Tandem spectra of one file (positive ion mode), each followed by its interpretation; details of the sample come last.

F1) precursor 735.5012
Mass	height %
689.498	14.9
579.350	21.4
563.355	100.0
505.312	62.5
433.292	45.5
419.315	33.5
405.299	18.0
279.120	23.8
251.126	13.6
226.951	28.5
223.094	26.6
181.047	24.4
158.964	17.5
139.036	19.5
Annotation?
Ion formula probably C40H72NaO10+. Elutes at 777 s.
Peak formulas, by exact mass: m/z 139.036 C5H8NaO3+ | m/z 181.047 C7H10NaO4+ | m/z 223.094 C10H16NaO4+ | m/z 251.126 C12H20NaO4+ | m/z 279.120 C13H20NaO5+ | m/z 405.299 C23H42NaO4+ | m/z 419.315 C24H44NaO4+ | m/z 433.292 C24H42NaO5+ | m/z 563.355 C30H52NaO8+ (C10H20O2 lost) | m/z 579.350 C30H52NaO9+ (C10H20O lost) | m/z 689.498 C39H70NaO8+ (CH2O2 lost)

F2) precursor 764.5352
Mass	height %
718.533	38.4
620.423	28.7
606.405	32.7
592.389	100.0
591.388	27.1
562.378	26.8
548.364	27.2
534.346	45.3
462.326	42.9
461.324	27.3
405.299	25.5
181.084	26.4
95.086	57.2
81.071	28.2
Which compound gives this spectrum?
Mass differences fit CH2O2 to 718.533. No formula scored well. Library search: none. Elutes at 777 s.

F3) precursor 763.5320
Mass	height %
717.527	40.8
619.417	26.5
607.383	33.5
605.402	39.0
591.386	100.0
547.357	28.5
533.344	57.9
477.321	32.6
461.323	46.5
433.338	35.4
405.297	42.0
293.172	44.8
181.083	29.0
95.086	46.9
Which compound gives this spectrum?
Mass differences fit CH2O2 to 717.527. No formula scored well. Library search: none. Elutes at 779 s.

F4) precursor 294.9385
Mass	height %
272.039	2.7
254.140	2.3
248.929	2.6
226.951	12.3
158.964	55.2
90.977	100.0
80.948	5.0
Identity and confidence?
Reads as inorganic or metal-containing ion. Elutes at 782 s.

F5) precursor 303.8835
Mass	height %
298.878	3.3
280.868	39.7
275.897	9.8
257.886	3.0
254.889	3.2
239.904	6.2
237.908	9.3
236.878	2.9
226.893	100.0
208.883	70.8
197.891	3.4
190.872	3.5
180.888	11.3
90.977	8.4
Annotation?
Reads as inorganic or metal-containing ion. Elutes at 857 s.

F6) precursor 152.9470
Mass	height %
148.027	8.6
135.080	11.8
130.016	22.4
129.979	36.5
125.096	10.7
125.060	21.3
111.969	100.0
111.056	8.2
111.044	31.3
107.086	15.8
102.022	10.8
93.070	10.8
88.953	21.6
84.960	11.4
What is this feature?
No formula scored well. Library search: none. Elutes at 880 s.

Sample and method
Instrument: Q Exactive
Material: standard N-geranyl-L-glutamic acid
Run type: standard
Method: Q Exactive, positive mode, top5 DDA
Dataset: Pseudonitzschia Cell Extracts 191228
Tags: Pseudo-Nitzschia, Metabolomics, GNPS
